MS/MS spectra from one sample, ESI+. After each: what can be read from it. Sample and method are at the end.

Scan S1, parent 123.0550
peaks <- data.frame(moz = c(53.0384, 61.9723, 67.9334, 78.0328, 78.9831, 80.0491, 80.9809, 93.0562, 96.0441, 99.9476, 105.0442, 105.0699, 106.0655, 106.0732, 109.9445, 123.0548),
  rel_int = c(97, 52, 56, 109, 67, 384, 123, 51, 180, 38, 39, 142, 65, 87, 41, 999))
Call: Ion formula C6H7N2O+; adduct and structure open. A better scan would help confirm this. Retention time: 1788 s.

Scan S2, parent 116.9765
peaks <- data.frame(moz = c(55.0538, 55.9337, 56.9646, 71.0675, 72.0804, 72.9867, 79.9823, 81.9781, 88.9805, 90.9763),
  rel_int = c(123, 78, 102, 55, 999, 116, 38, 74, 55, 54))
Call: Losses from the precursor: CO2 to 72.9867. Formula: undetermined. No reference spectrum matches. Retention time: 1790 s.

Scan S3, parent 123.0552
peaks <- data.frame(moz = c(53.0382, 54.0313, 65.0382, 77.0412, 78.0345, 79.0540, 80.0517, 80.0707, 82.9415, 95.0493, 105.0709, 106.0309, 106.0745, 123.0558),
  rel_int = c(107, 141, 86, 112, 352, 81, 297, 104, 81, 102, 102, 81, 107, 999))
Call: Ion formula C6H7N2O+; adduct and structure open. A better scan would help confirm this. Retention time: 1791 s.

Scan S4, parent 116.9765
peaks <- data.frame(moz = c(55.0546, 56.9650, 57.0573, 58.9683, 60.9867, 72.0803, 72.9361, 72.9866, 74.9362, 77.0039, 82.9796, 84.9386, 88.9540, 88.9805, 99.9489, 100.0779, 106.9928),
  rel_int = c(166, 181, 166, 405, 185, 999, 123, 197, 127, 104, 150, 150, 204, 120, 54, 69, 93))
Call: Likely inorganic or metal-containing ion. Retention time: 1791 s.

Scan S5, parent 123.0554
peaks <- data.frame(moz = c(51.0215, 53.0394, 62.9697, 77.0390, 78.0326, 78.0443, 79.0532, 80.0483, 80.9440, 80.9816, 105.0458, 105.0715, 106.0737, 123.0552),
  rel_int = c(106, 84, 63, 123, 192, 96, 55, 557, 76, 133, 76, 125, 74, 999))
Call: Ion formula C6H7N2O+; adduct and structure open. A better scan would help confirm this. Retention time: 1791 s.

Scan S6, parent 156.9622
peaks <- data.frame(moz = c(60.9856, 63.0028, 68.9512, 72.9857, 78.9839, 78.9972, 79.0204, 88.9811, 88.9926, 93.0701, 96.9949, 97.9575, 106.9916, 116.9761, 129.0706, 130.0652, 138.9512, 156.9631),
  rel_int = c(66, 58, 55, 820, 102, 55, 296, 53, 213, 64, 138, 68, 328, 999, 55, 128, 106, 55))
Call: Losses from the precursor: H2O to 138.9512. Formula: undetermined. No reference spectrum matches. Retention time: 1791 s.

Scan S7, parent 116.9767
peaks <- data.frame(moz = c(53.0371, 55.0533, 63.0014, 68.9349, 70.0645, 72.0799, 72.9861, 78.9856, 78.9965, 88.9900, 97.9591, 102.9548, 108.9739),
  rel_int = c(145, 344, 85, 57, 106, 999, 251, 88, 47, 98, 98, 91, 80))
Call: Losses from the precursor: CO2 to 72.9861. Formula: undetermined. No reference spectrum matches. Retention time: 1792 s.

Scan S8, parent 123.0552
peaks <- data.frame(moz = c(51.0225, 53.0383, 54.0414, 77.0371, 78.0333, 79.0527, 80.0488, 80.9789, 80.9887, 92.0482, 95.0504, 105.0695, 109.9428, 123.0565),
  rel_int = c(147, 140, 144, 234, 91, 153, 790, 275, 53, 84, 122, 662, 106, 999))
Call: Ion formula C6H7N2O+; adduct and structure open. A better scan would help confirm this. Retention time: 1792 s.

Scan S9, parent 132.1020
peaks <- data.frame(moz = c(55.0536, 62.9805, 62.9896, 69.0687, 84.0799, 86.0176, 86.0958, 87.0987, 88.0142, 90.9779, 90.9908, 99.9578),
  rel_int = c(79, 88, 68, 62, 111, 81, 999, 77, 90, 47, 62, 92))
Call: Ion C6H14NO2+, likely [M+H]+ of C6H13NO2; structure open. Class: Carboxylic acids and derivatives. A better scan would help confirm this. Retention time: 1793 s.
Structure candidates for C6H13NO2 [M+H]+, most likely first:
Leucine, CC(C)CC(N)C(=O)O 0.14
Isoleucine, CCC(C)C(N)C(=O)O 0.07
something else 0.79
Annotated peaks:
86.0958 = C5H12N+ loss of CH2O2
84.0799 = C5H10N+ loss of CH4O2
55.0536 = C4H7+ loss of C2H7NO2

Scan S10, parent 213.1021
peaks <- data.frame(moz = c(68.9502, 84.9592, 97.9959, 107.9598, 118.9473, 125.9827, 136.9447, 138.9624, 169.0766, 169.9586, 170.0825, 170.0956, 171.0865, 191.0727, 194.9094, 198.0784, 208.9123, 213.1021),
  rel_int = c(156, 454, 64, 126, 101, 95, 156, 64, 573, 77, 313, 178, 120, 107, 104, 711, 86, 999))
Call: Tentatively Harmine, COc1ccc2c(c1)[nH]c1c(C)nccc12 or a related isomer (C13H12N2O, [M+H]+). Retention time: 1793 s.

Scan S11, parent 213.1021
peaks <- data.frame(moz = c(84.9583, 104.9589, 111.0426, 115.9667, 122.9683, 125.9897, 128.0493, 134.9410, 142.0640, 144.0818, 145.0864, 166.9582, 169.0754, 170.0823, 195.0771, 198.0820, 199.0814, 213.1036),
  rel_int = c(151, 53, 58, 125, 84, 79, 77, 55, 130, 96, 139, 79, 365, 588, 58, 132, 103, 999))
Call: Ion C13H13N2O+, likely [M+H]+ of C13H12N2O; structure open. Retention time: 1793 s.

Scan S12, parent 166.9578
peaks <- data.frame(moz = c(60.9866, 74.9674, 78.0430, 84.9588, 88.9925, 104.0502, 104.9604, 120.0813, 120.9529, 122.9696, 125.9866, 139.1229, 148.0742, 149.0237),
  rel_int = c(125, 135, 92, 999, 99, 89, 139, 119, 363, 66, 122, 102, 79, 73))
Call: Likely inorganic or metal-containing ion. Retention time: 1794 s.

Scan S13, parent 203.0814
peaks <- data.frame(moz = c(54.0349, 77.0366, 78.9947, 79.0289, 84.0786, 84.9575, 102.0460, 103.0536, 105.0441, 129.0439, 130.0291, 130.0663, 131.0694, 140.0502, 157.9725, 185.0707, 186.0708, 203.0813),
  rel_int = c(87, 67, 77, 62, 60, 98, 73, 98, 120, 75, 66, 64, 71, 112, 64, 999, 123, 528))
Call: [M+H]+ of C11H10N2O2; best candidate, uncertain: Vasicinone, O=c1c2ccccc2nc2n1CCC2O. Retention time: 1797 s.
Structure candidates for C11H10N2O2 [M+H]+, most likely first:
Vasicinone, O=c1c2ccccc2nc2n1CCC2O 0.58
something else 0.42
Annotated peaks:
203.0813 = C11H11N2O2+ (precursor)
185.0707 = C11H9N2O+ loss of H2O
140.0502 = C10H6N+ loss of CH5NO2
129.0439 = C8H5N2+ loss of C3H6O2
105.0441 = C6H5N2+ loss of C5H6O2
103.0536 = C8H7+
79.0289 = C4H3N2+

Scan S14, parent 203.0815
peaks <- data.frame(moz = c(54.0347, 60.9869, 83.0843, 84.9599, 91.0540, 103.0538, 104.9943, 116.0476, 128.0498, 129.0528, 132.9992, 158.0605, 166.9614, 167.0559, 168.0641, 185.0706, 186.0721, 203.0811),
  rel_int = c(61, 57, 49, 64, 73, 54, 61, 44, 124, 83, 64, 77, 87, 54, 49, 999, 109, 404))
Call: [M+H]+ of C11H10N2O2; best candidate, uncertain: Vasicinone, O=c1c2ccccc2nc2n1CCC2O. Retention time: 1797 s.
Structure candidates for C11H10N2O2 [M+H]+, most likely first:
Vasicinone, O=c1c2ccccc2nc2n1CCC2O 0.58
something else 0.42
Annotated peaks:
203.0811 = C11H11N2O2+ (precursor)
185.0706 = C11H9N2O+ loss of H2O
158.0605 = C10H8NO+ loss of CH3NO
128.0498 = C9H6N+ loss of C2H5NO2
103.0538 = C8H7+
91.0540 = C7H7+
54.0347 = C3H4N+

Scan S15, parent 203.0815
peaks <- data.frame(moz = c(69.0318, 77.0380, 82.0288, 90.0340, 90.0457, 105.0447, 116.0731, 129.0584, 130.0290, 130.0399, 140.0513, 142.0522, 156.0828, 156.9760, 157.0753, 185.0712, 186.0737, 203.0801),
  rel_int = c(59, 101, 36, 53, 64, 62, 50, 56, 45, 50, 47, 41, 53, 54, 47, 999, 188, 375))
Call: [M+H]+ of C11H10N2O2; probably Vasicinone, O=c1c2ccccc2nc2n1CCC2O or a near isomer. Class: Diazanaphthalenes. Retention time: 1798 s.
Structure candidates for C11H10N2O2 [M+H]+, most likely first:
Vasicinone, O=c1c2ccccc2nc2n1CCC2O 0.43
something else 0.57
Annotated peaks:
203.0801 = C11H11N2O2+ (precursor)
185.0712 = C11H9N2O+ loss of H2O
157.0753 = C10H9N2+ loss of CH2O2
105.0447 = C6H5N2+ loss of C5H6O2
90.0340 = C6H4N+
77.0380 = C6H5+

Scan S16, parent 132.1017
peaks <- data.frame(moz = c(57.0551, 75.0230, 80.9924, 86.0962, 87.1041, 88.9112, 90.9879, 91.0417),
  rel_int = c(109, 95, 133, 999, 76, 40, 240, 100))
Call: Ion C6H14NO2+, likely [M+H]+ of C6H13NO2; structure open. Class: Carboxylic acids and derivatives. A better scan would help confirm this. Retention time: 1798 s.
Structure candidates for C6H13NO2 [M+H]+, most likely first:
Leucine, CC(C)CC(N)C(=O)O 0.31
Isoleucine, CCC(C)C(N)C(=O)O 0.04
something else 0.65
Annotated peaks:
86.0962 = C5H12N+ loss of CH2O2

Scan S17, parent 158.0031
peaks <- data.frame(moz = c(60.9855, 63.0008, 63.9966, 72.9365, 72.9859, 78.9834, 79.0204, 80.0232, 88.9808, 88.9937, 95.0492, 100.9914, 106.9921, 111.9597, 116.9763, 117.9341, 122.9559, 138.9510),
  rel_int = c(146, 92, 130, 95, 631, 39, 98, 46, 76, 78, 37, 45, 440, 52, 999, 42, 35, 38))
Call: Likely inorganic or metal-containing ion. Retention time: 1800 s.

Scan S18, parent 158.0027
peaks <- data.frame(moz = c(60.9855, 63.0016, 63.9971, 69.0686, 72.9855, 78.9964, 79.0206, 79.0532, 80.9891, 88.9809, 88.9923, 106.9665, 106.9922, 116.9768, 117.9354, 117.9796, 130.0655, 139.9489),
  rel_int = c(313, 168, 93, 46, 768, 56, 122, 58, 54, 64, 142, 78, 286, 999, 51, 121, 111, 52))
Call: Likely inorganic or metal-containing ion. Retention time: 1801 s.

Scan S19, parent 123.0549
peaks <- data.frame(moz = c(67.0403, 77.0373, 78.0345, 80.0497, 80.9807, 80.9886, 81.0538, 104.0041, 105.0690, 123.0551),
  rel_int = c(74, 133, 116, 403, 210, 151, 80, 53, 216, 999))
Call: Ion formula C6H7N2O+; adduct and structure open. A better scan would help confirm this. Retention time: 1801 s.

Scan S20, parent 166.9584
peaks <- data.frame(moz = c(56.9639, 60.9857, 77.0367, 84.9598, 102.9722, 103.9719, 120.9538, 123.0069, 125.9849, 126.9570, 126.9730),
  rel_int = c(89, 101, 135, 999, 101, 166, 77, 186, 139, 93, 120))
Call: Likely inorganic or metal-containing ion. Retention time: 1801 s.

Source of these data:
Sample origin: Pseudomonas aeruginosa
Instrument: timsTOF Pro
Preparation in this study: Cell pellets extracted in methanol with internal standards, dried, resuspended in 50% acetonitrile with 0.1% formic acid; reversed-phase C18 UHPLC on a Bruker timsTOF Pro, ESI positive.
Material: bacterial cell pellet
Extract: methanol
Method: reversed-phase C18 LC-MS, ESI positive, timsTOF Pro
Time: grown to OD600 about 2
Strain: isolate ZG8510487
Medium: LB medium
Dataset: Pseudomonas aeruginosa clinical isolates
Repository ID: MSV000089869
